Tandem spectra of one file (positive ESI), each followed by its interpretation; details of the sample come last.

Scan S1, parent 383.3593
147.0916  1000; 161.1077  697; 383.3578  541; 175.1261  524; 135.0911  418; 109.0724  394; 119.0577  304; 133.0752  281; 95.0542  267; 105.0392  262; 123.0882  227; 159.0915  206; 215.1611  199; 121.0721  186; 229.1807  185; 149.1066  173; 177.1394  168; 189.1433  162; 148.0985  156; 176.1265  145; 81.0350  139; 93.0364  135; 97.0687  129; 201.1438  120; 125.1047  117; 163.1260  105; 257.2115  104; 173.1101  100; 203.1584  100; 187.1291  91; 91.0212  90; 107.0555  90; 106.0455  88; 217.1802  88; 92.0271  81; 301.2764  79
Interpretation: Small ions: 161.1077 C10H13N2+, 159.0915 C10H11N2+, 147.0916 C9H11N2+. Commonly read as 159.0915 (tryptophan immonium), though other structures fit. tR 10.5 min.

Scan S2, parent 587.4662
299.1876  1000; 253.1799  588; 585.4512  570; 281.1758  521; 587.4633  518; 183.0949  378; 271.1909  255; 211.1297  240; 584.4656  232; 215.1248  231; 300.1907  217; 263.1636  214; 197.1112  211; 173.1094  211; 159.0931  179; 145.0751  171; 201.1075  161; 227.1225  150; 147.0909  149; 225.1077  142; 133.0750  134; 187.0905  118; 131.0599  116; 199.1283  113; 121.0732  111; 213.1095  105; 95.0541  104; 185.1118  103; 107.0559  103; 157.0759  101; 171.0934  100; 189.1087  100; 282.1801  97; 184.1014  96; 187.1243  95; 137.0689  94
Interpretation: Small ions: 157.0759 C10H9N2+, 131.0599 C8H7N2+. tR 10.5 min.

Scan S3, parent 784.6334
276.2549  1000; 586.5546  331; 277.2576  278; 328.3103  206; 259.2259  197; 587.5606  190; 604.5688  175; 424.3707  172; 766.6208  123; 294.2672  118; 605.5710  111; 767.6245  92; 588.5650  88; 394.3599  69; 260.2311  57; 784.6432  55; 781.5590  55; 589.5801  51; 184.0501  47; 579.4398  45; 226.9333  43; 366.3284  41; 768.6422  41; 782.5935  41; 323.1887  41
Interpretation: Mass differences fit H2O to 766.6208, C6H12O6 to 604.5688. tR 10.5 min.

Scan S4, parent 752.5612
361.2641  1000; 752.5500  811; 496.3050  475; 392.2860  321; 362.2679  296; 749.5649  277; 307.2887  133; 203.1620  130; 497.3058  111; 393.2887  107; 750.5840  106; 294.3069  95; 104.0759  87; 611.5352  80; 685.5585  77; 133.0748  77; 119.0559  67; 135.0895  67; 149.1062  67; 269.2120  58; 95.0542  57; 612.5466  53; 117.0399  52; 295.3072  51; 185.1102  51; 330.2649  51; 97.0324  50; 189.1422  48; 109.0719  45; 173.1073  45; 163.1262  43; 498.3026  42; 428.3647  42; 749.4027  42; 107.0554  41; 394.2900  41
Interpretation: Ion formula probably C43H79NO7P+. A better scan would help confirm this. tR 10.8 min.

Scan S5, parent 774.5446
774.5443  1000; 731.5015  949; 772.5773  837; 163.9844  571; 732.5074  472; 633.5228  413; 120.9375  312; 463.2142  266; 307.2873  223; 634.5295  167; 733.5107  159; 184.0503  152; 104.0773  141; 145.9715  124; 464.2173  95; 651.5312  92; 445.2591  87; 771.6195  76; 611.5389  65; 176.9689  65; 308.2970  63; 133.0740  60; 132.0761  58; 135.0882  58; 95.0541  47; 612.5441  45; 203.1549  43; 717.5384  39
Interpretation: Ion formula probably C43H78NNaO7P+. This ion alone may not settle the call. tR 10.9 min.

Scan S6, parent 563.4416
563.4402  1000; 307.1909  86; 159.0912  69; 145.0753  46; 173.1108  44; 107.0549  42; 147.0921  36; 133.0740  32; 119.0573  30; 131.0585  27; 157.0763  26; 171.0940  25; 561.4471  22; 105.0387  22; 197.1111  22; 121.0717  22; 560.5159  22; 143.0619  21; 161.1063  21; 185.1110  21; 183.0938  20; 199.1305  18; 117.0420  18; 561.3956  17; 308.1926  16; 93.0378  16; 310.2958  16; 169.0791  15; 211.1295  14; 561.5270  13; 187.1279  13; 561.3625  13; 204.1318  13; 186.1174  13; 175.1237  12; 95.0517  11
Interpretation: Small ions: 159.0912 C10H11N2+, 157.0763 C10H9N2+, 147.0921 C9H11N2+. Commonly read as 159.0912 (tryptophan immonium), though other structures fit. tR 11.0 min.

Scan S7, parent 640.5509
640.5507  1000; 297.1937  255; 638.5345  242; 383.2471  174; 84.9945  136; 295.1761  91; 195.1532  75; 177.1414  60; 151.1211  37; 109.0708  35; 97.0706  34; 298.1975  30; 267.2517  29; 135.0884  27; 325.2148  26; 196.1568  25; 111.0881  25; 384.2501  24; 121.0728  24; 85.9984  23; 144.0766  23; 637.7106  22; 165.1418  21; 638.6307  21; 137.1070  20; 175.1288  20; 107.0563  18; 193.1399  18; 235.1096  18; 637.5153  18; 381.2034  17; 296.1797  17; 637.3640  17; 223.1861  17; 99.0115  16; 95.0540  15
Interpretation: Small ions: 144.0766 C5H10N3O2+, 137.1070 C8H13N2+. tR 11.7 min.

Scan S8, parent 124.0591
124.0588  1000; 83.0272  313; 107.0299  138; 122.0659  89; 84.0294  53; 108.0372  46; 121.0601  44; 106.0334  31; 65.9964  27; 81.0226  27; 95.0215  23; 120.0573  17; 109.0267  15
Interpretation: Ion formula probably C2H7N5Na+. This spectrum alone may not be enough to confirm it. tR 12.2 min.

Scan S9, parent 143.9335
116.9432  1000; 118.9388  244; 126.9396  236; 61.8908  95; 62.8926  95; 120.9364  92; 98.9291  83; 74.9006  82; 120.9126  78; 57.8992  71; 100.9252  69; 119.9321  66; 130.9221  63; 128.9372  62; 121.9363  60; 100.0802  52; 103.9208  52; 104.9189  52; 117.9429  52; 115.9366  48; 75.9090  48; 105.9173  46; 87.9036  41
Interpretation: Reads as inorganic or metal-containing ion. tR 12.3 min.

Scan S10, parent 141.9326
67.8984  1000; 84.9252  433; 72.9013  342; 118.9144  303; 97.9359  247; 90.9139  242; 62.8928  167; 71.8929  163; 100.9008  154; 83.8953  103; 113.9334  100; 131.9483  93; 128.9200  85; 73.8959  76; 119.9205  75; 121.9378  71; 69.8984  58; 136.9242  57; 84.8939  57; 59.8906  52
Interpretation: Reads as inorganic or metal-containing ion. tR 12.4 min.

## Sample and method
Source: Lobophytum sp.
Mass spectrometer: maXis
Material: soft coral extract
Study: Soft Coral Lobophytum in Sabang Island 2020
Keywords: Soft Coral, Diterpene, Cembranoids
Repository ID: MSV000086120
